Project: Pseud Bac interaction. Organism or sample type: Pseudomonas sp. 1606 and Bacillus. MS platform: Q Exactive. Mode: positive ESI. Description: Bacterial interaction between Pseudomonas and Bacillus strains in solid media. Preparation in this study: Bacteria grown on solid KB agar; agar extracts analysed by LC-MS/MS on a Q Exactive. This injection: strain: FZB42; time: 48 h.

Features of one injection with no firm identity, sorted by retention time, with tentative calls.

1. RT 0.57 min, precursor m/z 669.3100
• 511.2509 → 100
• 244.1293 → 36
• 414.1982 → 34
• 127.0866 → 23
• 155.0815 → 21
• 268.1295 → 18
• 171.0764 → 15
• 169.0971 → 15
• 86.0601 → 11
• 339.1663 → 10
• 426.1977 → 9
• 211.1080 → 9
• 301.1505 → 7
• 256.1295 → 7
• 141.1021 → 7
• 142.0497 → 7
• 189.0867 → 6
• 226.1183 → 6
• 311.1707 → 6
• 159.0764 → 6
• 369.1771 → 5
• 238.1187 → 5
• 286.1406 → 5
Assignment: Low-mass fragments fit 171.0764 C7H11N2O3+, 169.0971 C8H13N2O2+, 159.0764 C6H11N2O3+, 155.0815 C7H11N2O2+, 142.0497 C6H8NO3+, 141.1021 C7H13N2O+, 127.0866 C6H11N2O+, 86.0601 C4H8NO+.

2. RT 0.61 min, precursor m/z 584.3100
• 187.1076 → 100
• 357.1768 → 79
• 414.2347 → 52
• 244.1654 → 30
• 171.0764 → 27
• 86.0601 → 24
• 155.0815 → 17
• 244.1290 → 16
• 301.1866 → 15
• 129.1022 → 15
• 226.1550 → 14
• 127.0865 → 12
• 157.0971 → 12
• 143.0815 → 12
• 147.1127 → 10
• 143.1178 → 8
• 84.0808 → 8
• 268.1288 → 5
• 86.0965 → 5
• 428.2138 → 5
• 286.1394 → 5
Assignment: Low-mass fragments fit 171.0764 C7H11N2O3+, 157.0971 C7H13N2O2+, 155.0815 C7H11N2O2+, 147.1127 C6H15N2O2+, 143.1178 C7H15N2O+, 143.0815 C6H11N2O2+, 129.1022 C6H13N2O+, 127.0865 C6H11N2O+, 86.0965 C5H12N+, 86.0601 C4H8NO+, 84.0808 C5H10N+.

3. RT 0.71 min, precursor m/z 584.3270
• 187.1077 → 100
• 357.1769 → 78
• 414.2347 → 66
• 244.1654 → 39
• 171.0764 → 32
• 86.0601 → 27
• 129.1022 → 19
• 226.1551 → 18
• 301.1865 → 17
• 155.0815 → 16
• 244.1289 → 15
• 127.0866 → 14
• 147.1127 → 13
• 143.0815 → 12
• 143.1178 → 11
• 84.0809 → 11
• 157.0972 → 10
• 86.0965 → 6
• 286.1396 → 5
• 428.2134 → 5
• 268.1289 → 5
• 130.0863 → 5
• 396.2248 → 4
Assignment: Low-mass fragments fit 171.0764 C7H11N2O3+, 157.0972 C7H13N2O2+, 155.0815 C7H11N2O2+, 147.1127 C6H15N2O2+, 143.1178 C7H15N2O+, 143.0815 C6H11N2O2+, 129.1022 C6H13N2O+, 127.0866 C6H11N2O+, 86.0965 C5H12N+, 86.0601 C4H8NO+, 84.0809 C5H10N+.

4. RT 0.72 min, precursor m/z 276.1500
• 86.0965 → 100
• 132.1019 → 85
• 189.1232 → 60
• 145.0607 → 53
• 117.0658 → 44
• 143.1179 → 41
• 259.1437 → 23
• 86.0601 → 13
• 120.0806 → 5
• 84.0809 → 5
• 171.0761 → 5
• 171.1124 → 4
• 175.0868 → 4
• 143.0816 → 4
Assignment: Low-mass fragments fit 143.1179 C7H15N2O+, 117.0658 C4H9N2O2+, 86.0965 C5H12N+.

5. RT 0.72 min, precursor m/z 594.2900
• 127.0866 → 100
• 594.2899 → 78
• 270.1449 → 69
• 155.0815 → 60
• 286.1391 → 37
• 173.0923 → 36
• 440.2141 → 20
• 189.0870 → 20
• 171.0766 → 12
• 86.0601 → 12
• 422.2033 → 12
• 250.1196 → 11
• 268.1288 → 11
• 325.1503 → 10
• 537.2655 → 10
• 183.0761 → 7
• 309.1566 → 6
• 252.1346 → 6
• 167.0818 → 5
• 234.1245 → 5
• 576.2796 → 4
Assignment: [M+H]+ of C26H39N7O9; a weak lead is NCC(=O)N1CCCC1C(=O)N1CC(O)CC1C(=O)NCC(=O)N1CCCC1C(=O)N1CC(O)CC1C(=O)NCC=O or something close to it.
Fragment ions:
  594.2899: C26H40N7O9+ (precursor)
  576.2796: C26H38N7O8+ (H2O lost)
  537.2655: C24H37N6O8+ (C2H3NO lost)
  440.2141: C19H30N5O7+
  422.2033: C19H28N5O6+
  309.1566: C14H21N4O4+
  286.1391: C12H20N3O5+
  270.1449: C12H20N3O4+
  268.1288: C12H18N3O4+
  252.1346: C12H18N3O3+
  250.1196: C12H16N3O3+
  234.1245: C12H16N3O2+
  189.0870: C7H13N2O4+
  183.0761: C8H11N2O3+
  173.0923: C7H13N2O3+
  171.0766: C7H11N2O3+
  167.0818: C8H11N2O2+
  155.0815: C7H11N2O2+
  127.0866: C6H11N2O+
  86.0601: C4H8NO+

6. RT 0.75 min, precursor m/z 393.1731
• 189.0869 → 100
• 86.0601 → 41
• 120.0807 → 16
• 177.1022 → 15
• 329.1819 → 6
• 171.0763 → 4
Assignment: Low-mass fragments fit 120.0807 C8H10N+, 86.0601 C4H8NO+.

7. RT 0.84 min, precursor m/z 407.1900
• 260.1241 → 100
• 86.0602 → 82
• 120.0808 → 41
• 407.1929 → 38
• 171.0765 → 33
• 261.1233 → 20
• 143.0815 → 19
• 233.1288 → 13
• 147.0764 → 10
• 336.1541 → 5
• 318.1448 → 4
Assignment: Low-mass fragments fit 171.0765 C7H11N2O3+, 147.0764 C5H11N2O3+, 143.0815 C6H11N2O2+, 120.0808 C8H10N+, 86.0602 C4H8NO+.

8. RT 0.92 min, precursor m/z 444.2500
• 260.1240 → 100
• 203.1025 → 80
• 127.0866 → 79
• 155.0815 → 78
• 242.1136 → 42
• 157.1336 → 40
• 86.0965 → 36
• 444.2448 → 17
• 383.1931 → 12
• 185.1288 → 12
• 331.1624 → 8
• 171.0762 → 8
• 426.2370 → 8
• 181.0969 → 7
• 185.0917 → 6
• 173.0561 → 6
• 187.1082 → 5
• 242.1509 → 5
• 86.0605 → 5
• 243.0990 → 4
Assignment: Tentative formulas, best first: C24H34N3O5+ 0.57. If right, neutral C24H33N3O5, [M+H]+. Under C24H34N3O5+: assigned ions: 260.1240 C10H18N3O5+, 242.1509 C11H20N3O3+, 242.1136 C10H16N3O4+, 203.1025 C8H15N2O4+, 187.1082 C8H15N2O3+, 185.1288 C9H17N2O2+, 185.0917 C8H13N2O3+, 181.0969 C9H13N2O2+, 173.0561 C6H9N2O4+, 171.0762 C7H11N2O3+, 157.1336 C8H17N2O+, 155.0815 C7H11N2O2+, 127.0866 C6H11N2O+, 86.0965 C5H12N+, 86.0605 C4H8NO+.

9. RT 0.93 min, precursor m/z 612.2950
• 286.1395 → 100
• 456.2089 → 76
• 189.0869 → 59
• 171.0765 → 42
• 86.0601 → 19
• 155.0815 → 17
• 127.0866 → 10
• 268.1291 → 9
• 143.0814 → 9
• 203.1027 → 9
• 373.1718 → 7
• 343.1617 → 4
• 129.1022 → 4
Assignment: Low-mass fragments fit 171.0765 C7H11N2O3+, 155.0815 C7H11N2O2+, 143.0814 C6H11N2O2+, 127.0866 C6H11N2O+, 86.0601 C4H8NO+.

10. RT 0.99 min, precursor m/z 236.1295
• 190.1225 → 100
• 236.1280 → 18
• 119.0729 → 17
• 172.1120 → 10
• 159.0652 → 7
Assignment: C13H18NO3+; most likely C13H17NO3 as [M+H]+. No structure assigned.
Fragment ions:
  236.1280: C13H18NO3+ (precursor)
  190.1225: C12H16NO+ (CH2O2 lost)
  172.1120: C12H14N+ (CH2O2 + H2O lost)
  119.0729: C8H9N+•
Possible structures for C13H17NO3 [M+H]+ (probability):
  CCc1ccccc1OC(=O)C1CC(O)CN1 0.11
  not listed 0.89

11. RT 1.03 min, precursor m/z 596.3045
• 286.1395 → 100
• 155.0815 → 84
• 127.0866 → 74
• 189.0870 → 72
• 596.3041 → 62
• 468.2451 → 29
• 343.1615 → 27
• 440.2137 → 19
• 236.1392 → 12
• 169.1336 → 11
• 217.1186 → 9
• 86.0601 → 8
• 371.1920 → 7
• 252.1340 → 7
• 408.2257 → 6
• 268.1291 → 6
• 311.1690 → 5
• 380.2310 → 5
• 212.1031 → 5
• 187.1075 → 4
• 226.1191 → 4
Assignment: C26H42N7O9+; most likely C26H41N7O9 as [M+H]+. No structure assigned.
Fragment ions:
  596.3041: C26H42N7O9+ (precursor)
  468.2451: C21H34N5O7+
  440.2137: C19H30N5O7+
  371.1920: C16H27N4O6+
  343.1615: C14H23N4O6+
  286.1395: C12H20N3O5+
  268.1291: C12H18N3O4+
  252.1340: C12H18N3O3+
  236.1392: C12H18N3O2+
  226.1191: C10H16N3O3+
  217.1186: C9H17N2O4+
  212.1031: C9H14N3O3+
  189.0870: C7H13N2O4+
  187.1075: C8H15N2O3+
  169.1336: C9H17N2O+
  155.0815: C7H11N2O2+
  127.0866: C6H11N2O+
  86.0601: C4H8NO+
Possible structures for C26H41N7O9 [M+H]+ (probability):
  CC(C)C(NC(=O)C1CCCN1C(=O)CN)C(=O)NCC(=O)N1CCCC1C(=O)N1CC(O)CC1C(=O)NCC(=O)O (in silico) 0.13
  not listed 0.87

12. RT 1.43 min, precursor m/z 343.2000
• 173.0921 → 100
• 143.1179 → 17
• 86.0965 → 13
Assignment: Low-mass fragments fit 173.0921 C7H13N2O3+, 143.1179 C7H15N2O+, 86.0965 C5H12N+.

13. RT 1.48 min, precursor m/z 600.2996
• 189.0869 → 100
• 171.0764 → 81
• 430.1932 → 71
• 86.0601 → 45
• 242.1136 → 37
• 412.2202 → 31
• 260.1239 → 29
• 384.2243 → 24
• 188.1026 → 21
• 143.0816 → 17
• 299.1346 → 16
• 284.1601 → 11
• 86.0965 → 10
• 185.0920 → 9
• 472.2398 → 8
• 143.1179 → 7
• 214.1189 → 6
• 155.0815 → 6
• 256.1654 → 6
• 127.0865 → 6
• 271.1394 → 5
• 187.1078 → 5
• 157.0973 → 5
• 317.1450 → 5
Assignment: C25H42N7O10+; most likely C25H41N7O10 as [M+H]+. No structure assigned.
Fragment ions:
  472.2398: C20H34N5O8+
  430.1932: C17H28N5O8+
  412.2202: C18H30N5O6+
  284.1601: C13H22N3O4+
  260.1239: C10H18N3O5+
  256.1654: C12H22N3O3+
  242.1136: C10H16N3O4+
  214.1189: C9H16N3O3+
  189.0869: C7H13N2O4+
  188.1026: C7H14N3O3+
  187.1078: C8H15N2O3+
  185.0920: C8H13N2O3+
  171.0764: C7H11N2O3+
  157.0973: C7H13N2O2+
  155.0815: C7H11N2O2+
  143.1179: C7H15N2O+
  143.0816: C6H11N2O2+
  127.0865: C6H11N2O+
  86.0965: C5H12N+
  86.0601: C4H8NO+

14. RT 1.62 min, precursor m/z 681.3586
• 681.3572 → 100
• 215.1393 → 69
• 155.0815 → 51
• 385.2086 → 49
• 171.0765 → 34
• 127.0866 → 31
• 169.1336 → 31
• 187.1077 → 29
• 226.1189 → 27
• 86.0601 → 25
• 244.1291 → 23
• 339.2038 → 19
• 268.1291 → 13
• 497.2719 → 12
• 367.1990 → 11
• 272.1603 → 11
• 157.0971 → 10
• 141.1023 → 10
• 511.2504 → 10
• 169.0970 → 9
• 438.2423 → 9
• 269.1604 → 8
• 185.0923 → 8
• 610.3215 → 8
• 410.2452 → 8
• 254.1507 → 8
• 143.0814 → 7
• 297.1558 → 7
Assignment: Ion formula probably C30H49N8O10+.
Fragment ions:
  681.3572: C30H49N8O10+ (precursor)
  511.2504: C22H35N6O8+
  497.2719: C22H37N6O7+
  297.1558: C13H21N4O4+
  272.1603: C12H22N3O4+
  268.1291: C12H18N3O4+
  254.1507: C12H20N3O3+
  244.1291: C10H18N3O4+
  226.1189: C10H16N3O3+
  215.1393: C10H19N2O3+
  187.1077: C8H15N2O3+
  185.0923: C8H13N2O3+
  171.0765: C7H11N2O3+
  169.1336: C9H17N2O+
  169.0970: C8H13N2O2+
  157.0971: C7H13N2O2+
  155.0815: C7H11N2O2+
  143.0814: C6H11N2O2+
  141.1023: C7H13N2O+
  127.0866: C6H11N2O+
  86.0601: C4H8NO+

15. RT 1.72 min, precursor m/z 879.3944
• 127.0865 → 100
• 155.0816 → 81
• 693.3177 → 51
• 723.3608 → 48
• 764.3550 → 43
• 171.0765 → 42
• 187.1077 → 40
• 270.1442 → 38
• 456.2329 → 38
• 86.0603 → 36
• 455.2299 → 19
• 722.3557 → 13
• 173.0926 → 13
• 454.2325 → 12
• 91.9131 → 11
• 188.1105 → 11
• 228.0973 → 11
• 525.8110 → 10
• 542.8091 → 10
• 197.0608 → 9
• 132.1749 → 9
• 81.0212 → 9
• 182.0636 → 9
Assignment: Low-mass fragments fit 173.0926 C7H13N2O3+, 171.0765 C7H11N2O3+, 155.0816 C7H11N2O2+, 127.0865 C6H11N2O+, 86.0603 C4H8NO+.

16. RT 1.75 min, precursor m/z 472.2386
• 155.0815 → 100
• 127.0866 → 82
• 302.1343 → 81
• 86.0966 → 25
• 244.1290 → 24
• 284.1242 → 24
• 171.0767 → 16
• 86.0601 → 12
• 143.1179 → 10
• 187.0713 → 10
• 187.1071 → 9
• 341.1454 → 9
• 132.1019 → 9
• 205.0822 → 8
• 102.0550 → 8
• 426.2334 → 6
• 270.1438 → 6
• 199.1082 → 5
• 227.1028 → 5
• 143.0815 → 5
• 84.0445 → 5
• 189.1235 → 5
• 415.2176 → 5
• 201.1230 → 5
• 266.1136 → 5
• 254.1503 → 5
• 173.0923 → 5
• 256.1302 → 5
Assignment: C20H34N5O8+; most likely C20H33N5O8 as [M+H]+. No structure assigned. A better scan would help confirm this.
Fragment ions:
  426.2334: C19H32N5O6+ (CH2O2 lost)
  415.2176: C18H31N4O7+ (C2H3NO lost)
  341.1454: C14H21N4O6+
  302.1343: C12H20N3O6+
  284.1242: C12H18N3O5+
  266.1136: C12H16N3O4+
  254.1503: C12H20N3O3+
  244.1290: C10H18N3O4+
  227.1028: C10H15N2O4+
  205.0822: C7H13N2O5+
  201.1230: C9H17N2O3+
  199.1082: C9H15N2O3+
  189.1235: C8H17N2O3+
  187.1071: C8H15N2O3+
  187.0713: C7H11N2O4+
  173.0923: C7H13N2O3+
  171.0767: C7H11N2O3+
  155.0815: C7H11N2O2+
  143.1179: C7H15N2O+
  143.0815: C6H11N2O2+
  132.1019: C6H14NO2+
  127.0866: C6H11N2O+
  102.0550: C4H8NO2+
  86.0966: C5H12N+
  86.0601: C4H8NO+
  84.0445: C4H6NO+

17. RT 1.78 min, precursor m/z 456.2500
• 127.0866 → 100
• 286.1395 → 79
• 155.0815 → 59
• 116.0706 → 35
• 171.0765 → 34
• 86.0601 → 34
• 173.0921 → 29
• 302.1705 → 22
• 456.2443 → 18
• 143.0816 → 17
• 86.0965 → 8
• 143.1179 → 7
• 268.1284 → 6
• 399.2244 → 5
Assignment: Tentative formulas, best first: C25H34N3O5+ 0.21. Low-mass fragments fit 173.0921 C7H13N2O3+, 171.0765 C7H11N2O3+, 155.0815 C7H11N2O2+, 143.1179 C7H15N2O+, 143.0816 C6H11N2O2+, 127.0866 C6H11N2O+, 116.0706 C5H10NO2+, 86.0965 C5H12N+, 86.0601 C4H8NO+.

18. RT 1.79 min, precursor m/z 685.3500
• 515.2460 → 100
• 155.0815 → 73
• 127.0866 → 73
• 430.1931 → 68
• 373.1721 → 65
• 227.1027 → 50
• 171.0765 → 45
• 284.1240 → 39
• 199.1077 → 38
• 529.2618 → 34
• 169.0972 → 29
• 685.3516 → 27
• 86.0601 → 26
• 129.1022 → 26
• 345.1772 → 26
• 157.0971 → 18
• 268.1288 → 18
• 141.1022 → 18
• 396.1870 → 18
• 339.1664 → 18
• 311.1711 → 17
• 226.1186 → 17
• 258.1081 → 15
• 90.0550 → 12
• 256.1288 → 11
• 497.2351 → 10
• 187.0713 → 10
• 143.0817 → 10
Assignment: Ion formula probably C29H49N8O11+.
Fragment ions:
  685.3516: C29H49N8O11+ (precursor)
  529.2618: C22H37N6O9+
  515.2460: C21H35N6O9+
  497.2351: C21H33N6O8+
  430.1931: C17H28N5O8+
  339.1664: C15H23N4O5+
  284.1240: C12H18N3O5+
  268.1288: C12H18N3O4+
  258.1081: C10H16N3O5+
  256.1288: C11H18N3O4+
  227.1027: C10H15N2O4+
  226.1186: C10H16N3O3+
  199.1077: C9H15N2O3+
  187.0713: C7H11N2O4+
  171.0765: C7H11N2O3+
  169.0972: C8H13N2O2+
  157.0971: C7H13N2O2+
  155.0815: C7H11N2O2+
  143.0817: C6H11N2O2+
  141.1022: C7H13N2O+
  129.1022: C6H13N2O+
  127.0866: C6H11N2O+
  90.0550: C3H8NO2+
  86.0601: C4H8NO+

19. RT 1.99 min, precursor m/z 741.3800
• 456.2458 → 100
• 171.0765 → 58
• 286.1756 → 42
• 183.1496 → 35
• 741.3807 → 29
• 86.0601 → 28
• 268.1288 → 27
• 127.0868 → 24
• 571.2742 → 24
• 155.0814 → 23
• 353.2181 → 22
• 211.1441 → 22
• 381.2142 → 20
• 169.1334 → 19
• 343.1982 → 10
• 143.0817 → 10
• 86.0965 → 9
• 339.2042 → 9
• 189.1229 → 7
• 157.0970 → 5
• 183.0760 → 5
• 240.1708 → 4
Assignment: Low-mass fragments fit 171.0765 C7H11N2O3+, 169.1334 C9H17N2O+, 157.0970 C7H13N2O2+, 155.0814 C7H11N2O2+, 143.0817 C6H11N2O2+, 127.0868 C6H11N2O+, 86.0965 C5H12N+, 86.0601 C4H8NO+.
